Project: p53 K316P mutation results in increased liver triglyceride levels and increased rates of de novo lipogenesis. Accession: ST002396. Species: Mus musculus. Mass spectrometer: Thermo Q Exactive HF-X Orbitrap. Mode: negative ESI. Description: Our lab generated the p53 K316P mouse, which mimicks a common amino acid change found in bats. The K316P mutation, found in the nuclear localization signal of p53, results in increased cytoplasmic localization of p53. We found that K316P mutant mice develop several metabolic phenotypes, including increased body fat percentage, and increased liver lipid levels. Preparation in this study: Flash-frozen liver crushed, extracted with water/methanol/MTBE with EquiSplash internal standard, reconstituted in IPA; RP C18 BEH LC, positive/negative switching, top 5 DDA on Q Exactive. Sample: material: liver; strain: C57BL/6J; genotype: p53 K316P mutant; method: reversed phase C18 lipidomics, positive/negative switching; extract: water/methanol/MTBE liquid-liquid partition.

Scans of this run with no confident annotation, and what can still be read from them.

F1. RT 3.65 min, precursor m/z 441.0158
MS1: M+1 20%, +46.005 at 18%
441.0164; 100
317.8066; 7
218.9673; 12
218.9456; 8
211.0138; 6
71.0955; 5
Reads as inorganic or metal-containing ion. Estimated probability 0.65.

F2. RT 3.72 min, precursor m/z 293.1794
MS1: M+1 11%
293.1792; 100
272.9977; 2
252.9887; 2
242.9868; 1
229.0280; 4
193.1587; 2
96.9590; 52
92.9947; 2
Ion C14H29O4S-, likely [M-H]- of C14H30O4S; structure open.

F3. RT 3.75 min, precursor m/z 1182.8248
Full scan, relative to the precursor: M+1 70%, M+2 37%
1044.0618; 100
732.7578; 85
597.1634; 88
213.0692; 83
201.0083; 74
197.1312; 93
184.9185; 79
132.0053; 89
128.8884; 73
Best ion formula, uncertain: C62H108N11O11-. This ion alone may not settle the call.

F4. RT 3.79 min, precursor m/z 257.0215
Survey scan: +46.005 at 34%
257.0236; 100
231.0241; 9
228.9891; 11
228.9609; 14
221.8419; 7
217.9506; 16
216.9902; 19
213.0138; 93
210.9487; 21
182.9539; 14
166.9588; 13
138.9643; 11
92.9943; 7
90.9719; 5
Probably not a sample metabolite as such: nickel adduct ion, NiC6H16N2O3Cl-. Estimated probability 0.73.

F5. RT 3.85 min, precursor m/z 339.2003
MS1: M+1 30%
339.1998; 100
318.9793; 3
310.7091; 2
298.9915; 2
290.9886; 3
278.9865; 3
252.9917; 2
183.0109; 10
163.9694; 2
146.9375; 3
Ion C19H31O3S-, likely [M-H]- of C19H32O3S; structure open.

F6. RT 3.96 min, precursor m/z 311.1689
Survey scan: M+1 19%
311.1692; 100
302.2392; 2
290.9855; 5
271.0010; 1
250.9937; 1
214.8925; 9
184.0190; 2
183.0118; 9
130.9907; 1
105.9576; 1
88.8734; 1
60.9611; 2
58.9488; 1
Ion formula C17H27O3S-; adduct and structure open. This scan alone may not settle the call.

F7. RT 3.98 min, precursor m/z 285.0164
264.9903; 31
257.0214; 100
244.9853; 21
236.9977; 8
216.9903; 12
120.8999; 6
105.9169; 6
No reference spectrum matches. Tentative formulas, best first: C14H9N2OS2- 0.71. Top candidate: [M-H]- of C14H10N2OS2. Losses from the precursor: CO to 257.0214.

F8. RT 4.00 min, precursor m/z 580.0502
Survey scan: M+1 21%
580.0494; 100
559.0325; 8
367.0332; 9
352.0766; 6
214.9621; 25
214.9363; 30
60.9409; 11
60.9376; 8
Reads as inorganic or metal-containing ion. Estimated probability 0.80.

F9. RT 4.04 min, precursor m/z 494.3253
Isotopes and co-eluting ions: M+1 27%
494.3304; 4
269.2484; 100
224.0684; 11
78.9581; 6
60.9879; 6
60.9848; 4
Ion C24H49NO7P-, likely [M-H]- of C24H50NO7P; structure open.

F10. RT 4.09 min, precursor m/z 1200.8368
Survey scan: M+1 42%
705.7622; 90 [C47H97N2O-]
302.2340; 100 [C16H32NO4-]
252.6462; 45
165.4304; 42
107.8695; 41
Tentatively CC=CCC(C)C(O)C1C(=O)NC(CC)C(=O)N(C)CC(=O)N(C)C(C(C)CC)C(=O)NC(C(C)C)C(=O)N(C)C(CC(C)C)C(=O)NC(C)C(=O)NC(C)C(=O)N(C)C(CC(C)C)C(=O)N(C)C(CC(C)C)C(=O)N(C)C(C(C)C)C(=O)N1C or a related isomer (C62H111N11O12, [M-H]-). Estimated probability 0.51.

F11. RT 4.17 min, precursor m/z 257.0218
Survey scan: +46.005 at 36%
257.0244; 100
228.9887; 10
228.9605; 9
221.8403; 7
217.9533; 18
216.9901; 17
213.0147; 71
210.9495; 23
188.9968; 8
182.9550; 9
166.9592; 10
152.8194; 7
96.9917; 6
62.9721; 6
Probably not a sample metabolite as such: nickel adduct ion, NiC6H16N2O3Cl-. Estimated probability 0.73.

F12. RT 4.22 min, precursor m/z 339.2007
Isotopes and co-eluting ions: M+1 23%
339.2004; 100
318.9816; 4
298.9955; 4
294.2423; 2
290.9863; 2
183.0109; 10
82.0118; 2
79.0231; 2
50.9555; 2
Ion C19H31O3S-, likely [M-H]- of C19H32O3S; structure open.

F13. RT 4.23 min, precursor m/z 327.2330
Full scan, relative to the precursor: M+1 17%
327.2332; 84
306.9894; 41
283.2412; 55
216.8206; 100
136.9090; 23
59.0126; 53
Best ion formula, uncertain: C22H31O2-.

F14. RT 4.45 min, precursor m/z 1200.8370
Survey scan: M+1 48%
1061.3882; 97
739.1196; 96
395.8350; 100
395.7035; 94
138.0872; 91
Best ion formula, uncertain: C62H110N11O12-. Much of the strong signal is not assigned to this ion.

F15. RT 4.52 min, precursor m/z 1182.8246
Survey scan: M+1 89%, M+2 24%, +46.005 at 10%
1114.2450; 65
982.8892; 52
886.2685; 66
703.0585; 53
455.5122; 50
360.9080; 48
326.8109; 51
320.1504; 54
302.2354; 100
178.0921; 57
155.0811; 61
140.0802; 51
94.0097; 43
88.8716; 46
Best ion formula, uncertain: C62H108N11O11-. This ion alone may not settle the call. Much of the strong signal is not assigned to this ion.
